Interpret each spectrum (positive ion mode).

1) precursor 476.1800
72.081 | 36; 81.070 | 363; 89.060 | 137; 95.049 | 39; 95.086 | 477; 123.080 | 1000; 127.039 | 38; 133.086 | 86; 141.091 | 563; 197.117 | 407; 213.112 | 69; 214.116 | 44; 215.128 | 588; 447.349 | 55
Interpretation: Low-mass fragments fit 141.091 C8H13O2+, 133.086 C6H13O3+, 123.080 C8H11O+, 95.086 C7H11+, 89.060 C4H9O2+, 81.070 C6H9+. Formula: undetermined. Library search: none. RT 1.2 min.

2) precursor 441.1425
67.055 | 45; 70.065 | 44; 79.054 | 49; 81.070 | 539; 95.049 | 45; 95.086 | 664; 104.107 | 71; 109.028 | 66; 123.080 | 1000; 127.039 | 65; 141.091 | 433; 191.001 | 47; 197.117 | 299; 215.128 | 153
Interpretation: Low-mass fragments fit 141.091 C8H13O2+, 127.039 C6H7O3+, 123.080 C8H11O+, 109.028 C6H5O2+, 104.107 C5H14NO+, 95.086 C7H11+, 81.070 C6H9+. Formula: undetermined. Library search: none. RT 1.2 min.

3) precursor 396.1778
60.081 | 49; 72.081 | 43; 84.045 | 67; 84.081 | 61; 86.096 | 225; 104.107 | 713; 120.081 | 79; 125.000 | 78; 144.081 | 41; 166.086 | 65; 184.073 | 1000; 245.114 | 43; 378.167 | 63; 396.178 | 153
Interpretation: Low-mass fragments fit 120.081 C8H10N+, 104.107 C5H14NO+, 86.096 C5H12N+, 84.081 C5H10N+, 84.045 C4H6NO+. Tentative formulas, best first: C21H27NNaO5+ (88% of fragment height). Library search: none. RT 1.2 min.

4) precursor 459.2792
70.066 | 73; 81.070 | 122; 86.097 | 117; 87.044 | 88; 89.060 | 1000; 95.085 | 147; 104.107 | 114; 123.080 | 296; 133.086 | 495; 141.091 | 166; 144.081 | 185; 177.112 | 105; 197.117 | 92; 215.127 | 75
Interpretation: Low-mass fragments fit 144.081 C10H10N+, 141.091 C8H13O2+, 133.086 C6H13O3+, 123.080 C8H11O+, 104.107 C5H14NO+, 95.085 C7H11+, 89.060 C4H9O2+, 87.044 C4H7O2+, 86.097 C5H12N+, 81.070 C6H9+, 70.066 C4H8N+. Formula: undetermined. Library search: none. RT 1.2 min.

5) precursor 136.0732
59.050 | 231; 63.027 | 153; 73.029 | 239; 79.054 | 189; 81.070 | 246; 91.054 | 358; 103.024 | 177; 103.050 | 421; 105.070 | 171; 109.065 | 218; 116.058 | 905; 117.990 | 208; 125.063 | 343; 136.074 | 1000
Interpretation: The ion is C6H11NNaO+. Another ion of the same compound would help confirm this. RT 1.2 min.

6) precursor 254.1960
59.050 | 264 [C3H7O+]; 87.044 | 94 [C4H7O2+]; 89.060 | 357 [C4H9O2+]; 103.075 | 560 [C5H11O2+]; 121.086 | 24; 133.086 | 238 [C6H13O3+]; 141.089 | 37; 147.102 | 81; 151.097 | 194 [C6H15O4+]; 165.112 | 35; 177.113 | 31; 209.138 | 1000 [C9H21O5+]; 210.143 | 33; 254.196 | 149 [C11H28NO5+ (precursor)]
Interpretation: Ion C11H28NO5+, likely [M+NH4]+ of C11H24O5; structure open. Likely class: Organooxygen compounds. Confidence 0.76. RT 1.2 min.
Ranked candidates for C11H24O5 [M+NH4]+: 1-[2-[2-(2-ethoxyethoxy)ethoxy]ethoxy]-2-methoxyethane, CCOCCOCCOCCOCCOC: 0.21 | other: 0.79

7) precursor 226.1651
59.050 | 679 [C3H7O+]; 89.060 | 549 [C4H9O2+]; 103.075 | 1000 [C5H11O2+]; 121.086 | 40; 133.086 | 288 [C6H13O3+]; 147.102 | 119 [C7H15O3+]; 165.112 | 37; 177.112 | 32; 209.138 | 492 [C9H21O5+]
Interpretation: Tentatively COCCOCCOCCOCCO (C9H20O5, [M+NH4]+). Likely class: Organooxygen compounds. Confidence 0.69. RT 1.2 min.
Ranked candidates for C9H20O5 [M+NH4]+: COCCOCCOCCOCCO: 0.69 | other: 0.31

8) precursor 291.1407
217.105 | 108 [C8H18NaO5+]; 259.115 | 1000 [C10H20NaO6+]; 260.118 | 51; 291.141 | 952 [C11H24NaO7+ (precursor)]
Interpretation: Ion C11H24NaO7+, likely [M+Na]+ of C11H24O7; structure open. Another ion of the same compound would help confirm this. Confidence 0.74. RT 1.3 min.

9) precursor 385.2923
70.065 | 216 [C4H8N+]; 72.081 | 154 [C4H10N+]; 84.081 | 151 [C5H10N+]; 86.097 | 816 [C5H12N+]; 99.092 | 888 [C5H11N2+]; 129.102 | 137 [C6H13N2O+]; 141.113 | 261 [C6H13N4+]; 199.181 | 300 [C11H23N2O+]; 212.176 | 107 [C11H22N3O+]; 227.175 | 93 [C12H23N2O2+]; 325.259 | 183 [C17H33N4O2+]; 367.282 | 1000 [C18H35N6O2+]; 368.284 | 94; 385.292 | 450 [C18H37N6O3+ (precursor)]
Interpretation: Tentatively CC(C)CC(N)C(=O)NC(CC(C)C)C(=O)NC(C=O)CCCN=C(N)N or a related isomer (C18H36N6O3, [M+H]+). Likely class: Carboxylic acids and derivatives. Confidence 0.50. RT 1.3 min.
Ranked candidates for C18H36N6O3 [M+H]+: CC(C)CC(N)C(=O)NC(CC(C)C)C(=O)NC(C=O)CCCN=C(N)N: 0.18 | CCC(C)C(NC(=O)C(N)CC(C)C)C(=O)NC(C=O)CCCN=C(N)N: 0.03 | other: 0.79

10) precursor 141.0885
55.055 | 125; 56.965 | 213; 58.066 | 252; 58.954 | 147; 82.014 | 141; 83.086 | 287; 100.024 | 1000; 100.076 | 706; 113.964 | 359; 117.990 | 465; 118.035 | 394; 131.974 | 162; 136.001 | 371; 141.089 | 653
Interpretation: The ion is C6H14NaO2+. Another ion of the same compound would help confirm this. Much of the strong signal is not assigned to this ion. RT 1.3 min.

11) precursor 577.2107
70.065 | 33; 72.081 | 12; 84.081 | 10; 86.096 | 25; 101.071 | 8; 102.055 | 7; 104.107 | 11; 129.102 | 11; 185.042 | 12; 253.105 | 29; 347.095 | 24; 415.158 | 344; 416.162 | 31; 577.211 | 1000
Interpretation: Precursor loses C6H10O5 to 415.158. Low-mass fragments fit 86.096 C5H12N+, 70.065 C4H8N+. Formula: undetermined. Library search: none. RT 1.4 min.

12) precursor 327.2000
70.065 | 97; 72.081 | 59; 84.081 | 85; 86.097 | 96; 87.044 | 107 [C4H7O2+]; 89.060 | 1000 [C4H9O2+]; 103.039 | 41 [C4H7O3+]; 120.081 | 47; 121.040 | 54; 129.102 | 76; 133.086 | 436 [C6H13O3+]; 177.112 | 85 [C8H17O4+]; 201.043 | 46; 209.003 | 48
Interpretation: Tentatively heptaethylene glycol, OCCOCCOCCOCCOCCOCCOCCO (C14H30O8, [M+H]+). Likely class: Organooxygen compounds. Confidence 0.70. RT 1.4 min.
Ranked candidates for C14H30O8 [M+H]+: heptaethylene glycol, OCCOCCOCCOCCOCCOCCOCCO: 0.70 | other: 0.30

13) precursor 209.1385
59.050 | 1000 [C3H7O+]; 89.060 | 625 [C4H9O2+]; 103.075 | 918 [C5H11O2+]; 121.086 | 23; 133.086 | 180 [C6H13O3+]; 147.101 | 51 [C7H15O3+]; 209.139 | 59 [C9H21O5+ (precursor)]
Interpretation: [M+H]+ of C9H20O5, probably COCCOCCOCCOCCO. Likely class: Organooxygen compounds. Confidence 0.82. RT 1.4 min.
Ranked candidates for C9H20O5 [M+H]+: COCCOCCOCCOCCO: 0.82 | other: 0.18

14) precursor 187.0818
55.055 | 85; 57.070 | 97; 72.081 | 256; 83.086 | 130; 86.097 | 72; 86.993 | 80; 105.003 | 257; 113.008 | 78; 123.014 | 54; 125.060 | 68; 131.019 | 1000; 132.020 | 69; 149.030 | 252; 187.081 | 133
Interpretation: Precursor loses C4H8 to 131.019. Formula: undetermined. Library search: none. RT 1.5 min.

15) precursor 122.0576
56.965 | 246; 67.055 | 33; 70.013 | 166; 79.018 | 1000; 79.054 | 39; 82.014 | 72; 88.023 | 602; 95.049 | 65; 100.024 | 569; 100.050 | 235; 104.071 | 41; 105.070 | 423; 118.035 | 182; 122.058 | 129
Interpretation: Formula: undetermined. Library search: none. RT 1.5 min.

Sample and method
Source given for the study: environmental samples
Acquired on: Q Exactive
Preparation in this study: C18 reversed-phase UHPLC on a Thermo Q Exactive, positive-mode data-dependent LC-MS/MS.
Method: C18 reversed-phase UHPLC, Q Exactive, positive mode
Study: EMP 500 Metabolomics
